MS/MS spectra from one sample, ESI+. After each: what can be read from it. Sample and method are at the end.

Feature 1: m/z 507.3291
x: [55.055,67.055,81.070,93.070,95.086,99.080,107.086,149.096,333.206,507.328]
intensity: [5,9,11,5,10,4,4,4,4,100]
By mass alone: 149.096 C10H13O+, 107.086 C8H11+, 99.080 C6H11O+, 95.086 C7H11+, 93.070 C7H9+, 81.070 C6H9+, 67.055 C5H7+, 55.055 C4H7+. RT = 5.6 min

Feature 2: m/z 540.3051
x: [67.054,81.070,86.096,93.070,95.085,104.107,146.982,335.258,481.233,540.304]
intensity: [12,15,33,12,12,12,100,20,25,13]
label: ["C5H7+","C6H9+","C5H12N+","C7H9+","C7H11+","C5H14NO+","C2H5NaO4P+","C21H35O3+","C23H39NaO7P+ loss of C3H9N","precursor"]
Tentatively the lipid LPC 18:3 (C26H48NO7P, [M+Na]+). RT = 5.7 min

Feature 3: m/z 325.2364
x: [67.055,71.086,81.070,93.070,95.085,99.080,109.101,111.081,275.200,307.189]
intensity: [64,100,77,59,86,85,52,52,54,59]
label: ["C5H7+","C5H11+","C6H9+","C7H9+","C7H11+","C6H11O+","C8H13+","C7H11O+","C18H27O2+ loss of CH6O2",null]
Tentative composition C19H33O4+. RT = 5.7 min

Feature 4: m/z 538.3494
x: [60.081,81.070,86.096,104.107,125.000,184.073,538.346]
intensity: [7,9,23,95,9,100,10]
label: ["C3H10N+","C6H9+","C5H12N+","C5H14NO+","C2H6O4P+","C5H15NO4P+","precursor"]
Likely the lipid LPC 18:1;O (C26H52NO8P, [M+H]+). RT = 5.6 min

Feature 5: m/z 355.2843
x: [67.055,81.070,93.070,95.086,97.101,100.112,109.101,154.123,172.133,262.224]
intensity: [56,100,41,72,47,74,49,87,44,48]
label: ["C5H7+","C6H9+","C7H9+","C7H11+","C7H13+",null,"C8H13+",null,null,null]
Tentative composition C21H39O4+. A better scan would help confirm this. RT = 5.6 min

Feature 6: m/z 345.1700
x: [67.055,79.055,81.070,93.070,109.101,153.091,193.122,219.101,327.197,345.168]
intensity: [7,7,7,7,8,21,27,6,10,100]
By mass alone: 153.091 C9H13O2+, 109.101 C8H13+, 93.070 C7H9+, 81.070 C6H9+, 79.055 C6H7+, 67.055 C5H7+. RT = 5.6 min

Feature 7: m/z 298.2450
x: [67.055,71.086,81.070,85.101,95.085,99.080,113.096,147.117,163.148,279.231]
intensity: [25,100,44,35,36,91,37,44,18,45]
Ion formula C18H33O3+; adduct and structure open. The selected precursor is its M+1 isotope peak. RT = 5.6 min

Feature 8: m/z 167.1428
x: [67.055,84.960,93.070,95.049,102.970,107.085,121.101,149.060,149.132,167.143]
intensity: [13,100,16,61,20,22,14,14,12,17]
label: ["C5H7+",null,"C7H9+ loss of C4H10O","C6H7O+ loss of C5H12",null,"C8H11+ loss of C3H8O","C9H13+ loss of C2H6O",null,"C11H17+ loss of H2O","precursor"]
Ion C11H19O+, likely [M+H]+ of C11H18O; structure open. RT = 5.6 min

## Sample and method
Source given for the study: C57BL/6N
Acquired on: Q Exactive
Preparation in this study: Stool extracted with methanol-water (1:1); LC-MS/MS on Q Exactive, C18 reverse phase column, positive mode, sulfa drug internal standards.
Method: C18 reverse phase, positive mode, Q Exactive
Latitude and longitude as deposited: 42.06 N, 87.67 W
Extract: methanol-water (1:1)
Time: pre sleep deprivation
Material: control food
Study: ONR Primary - Stool
Tags: sleep, GNPS, ONR, Stool, Metabolomics
